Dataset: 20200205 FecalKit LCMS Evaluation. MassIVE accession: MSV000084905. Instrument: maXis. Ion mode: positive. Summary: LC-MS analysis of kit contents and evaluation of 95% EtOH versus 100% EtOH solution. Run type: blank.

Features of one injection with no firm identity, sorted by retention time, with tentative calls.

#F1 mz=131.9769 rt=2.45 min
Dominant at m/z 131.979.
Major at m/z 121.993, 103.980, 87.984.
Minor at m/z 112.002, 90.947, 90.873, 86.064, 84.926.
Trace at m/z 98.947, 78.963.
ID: Reads as inorganic or metal-containing ion.

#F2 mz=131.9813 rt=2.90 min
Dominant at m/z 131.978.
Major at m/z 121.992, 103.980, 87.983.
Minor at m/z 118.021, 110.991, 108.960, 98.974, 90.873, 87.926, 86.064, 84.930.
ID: Reads as inorganic or metal-containing ion.

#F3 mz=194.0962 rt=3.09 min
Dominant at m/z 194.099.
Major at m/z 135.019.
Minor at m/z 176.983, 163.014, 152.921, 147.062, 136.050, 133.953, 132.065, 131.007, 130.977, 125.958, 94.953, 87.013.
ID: Not annotated.

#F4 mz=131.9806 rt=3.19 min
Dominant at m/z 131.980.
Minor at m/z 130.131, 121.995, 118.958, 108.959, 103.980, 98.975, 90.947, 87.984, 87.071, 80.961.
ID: Reads as inorganic or metal-containing ion.

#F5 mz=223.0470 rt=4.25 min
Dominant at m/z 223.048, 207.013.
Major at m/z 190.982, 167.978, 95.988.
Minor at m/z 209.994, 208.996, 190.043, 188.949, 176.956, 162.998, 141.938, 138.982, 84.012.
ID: Reads as inorganic or metal-containing ion.

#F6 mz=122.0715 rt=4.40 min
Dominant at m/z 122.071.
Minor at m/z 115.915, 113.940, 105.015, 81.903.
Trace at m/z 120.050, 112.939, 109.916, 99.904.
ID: Reads as inorganic or metal-containing ion. This scan alone may not settle the call.

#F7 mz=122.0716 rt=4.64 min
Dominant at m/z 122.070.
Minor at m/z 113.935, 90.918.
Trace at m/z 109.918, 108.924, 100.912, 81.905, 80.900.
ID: Ion formula probably C6H8N3+.

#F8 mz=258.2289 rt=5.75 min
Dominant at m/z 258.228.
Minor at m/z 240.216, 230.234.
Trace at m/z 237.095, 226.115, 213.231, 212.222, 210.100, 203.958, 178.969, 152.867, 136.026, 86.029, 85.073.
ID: Precursor loses H2O to 240.216, CH2O2 to 212.222.

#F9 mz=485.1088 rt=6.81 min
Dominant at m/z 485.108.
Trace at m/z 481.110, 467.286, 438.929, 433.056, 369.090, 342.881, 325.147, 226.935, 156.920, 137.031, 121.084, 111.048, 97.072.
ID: Ion formula probably C22H22NaO11+. This scan alone may not settle the call.

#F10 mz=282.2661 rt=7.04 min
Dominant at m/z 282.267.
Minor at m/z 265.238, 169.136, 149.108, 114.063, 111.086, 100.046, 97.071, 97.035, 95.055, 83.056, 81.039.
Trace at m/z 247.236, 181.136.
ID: Precursor loses NH3 to 265.238.

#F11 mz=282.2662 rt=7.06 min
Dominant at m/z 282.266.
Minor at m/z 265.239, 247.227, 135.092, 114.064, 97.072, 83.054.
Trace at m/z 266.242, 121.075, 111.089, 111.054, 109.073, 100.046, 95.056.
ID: Precursor loses NH3 to 265.239, H2O + NH3 to 247.227.

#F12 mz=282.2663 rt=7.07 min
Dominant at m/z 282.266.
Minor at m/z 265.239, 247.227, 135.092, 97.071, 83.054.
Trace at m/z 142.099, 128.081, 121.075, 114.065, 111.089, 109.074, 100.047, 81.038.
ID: Precursor loses NH3 to 265.239, H2O + NH3 to 247.227.

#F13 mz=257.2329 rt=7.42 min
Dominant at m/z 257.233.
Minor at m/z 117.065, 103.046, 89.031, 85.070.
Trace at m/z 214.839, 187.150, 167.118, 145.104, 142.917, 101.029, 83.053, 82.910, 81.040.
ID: Unknown.

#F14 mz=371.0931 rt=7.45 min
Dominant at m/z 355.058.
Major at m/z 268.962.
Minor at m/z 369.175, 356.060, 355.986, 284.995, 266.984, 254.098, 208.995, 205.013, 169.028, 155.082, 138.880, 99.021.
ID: Formula candidates: C15H19N2O7S+ (57% of fragment height).

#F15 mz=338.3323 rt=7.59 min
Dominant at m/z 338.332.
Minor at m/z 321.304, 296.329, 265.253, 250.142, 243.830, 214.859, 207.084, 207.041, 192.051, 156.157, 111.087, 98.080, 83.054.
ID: Precursor loses NH3 to 321.304.
